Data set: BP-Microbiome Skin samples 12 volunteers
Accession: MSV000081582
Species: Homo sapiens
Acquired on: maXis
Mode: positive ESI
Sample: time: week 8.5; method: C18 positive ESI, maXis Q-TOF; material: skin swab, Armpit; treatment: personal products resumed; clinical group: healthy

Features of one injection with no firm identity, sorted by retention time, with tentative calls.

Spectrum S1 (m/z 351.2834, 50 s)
(100.039,14)[C4H6NO2+] (160.133,90)[C8H18NO2+ loss of C9H21NO3] (179.068,12) (218.174,60)[C11H24NO3+ loss of C6H15NO2] (219.178,12) (219.210,13)[C16H27+ loss of CH12N2O5] (227.205,20) (325.335,14) (348.993,13) (351.285,100)[C17H39N2O5+ precursor]
Ion C17H39N2O5+, likely [M+H]+ of C17H38N2O5; structure open. A better scan would help confirm this.
Chance of each structure for C17H38N2O5 [M+H]+: CC(O)COC(C)CN(CCN(CC(C)O)CC(C)O)CC(C)O, p=0.31; none of these, p=0.69

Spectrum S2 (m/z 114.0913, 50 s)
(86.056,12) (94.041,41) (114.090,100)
Tentative composition C6H12NO+.

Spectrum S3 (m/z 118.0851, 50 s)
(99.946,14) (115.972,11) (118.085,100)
The ion is C5H12NO2+. A better scan would help confirm this.
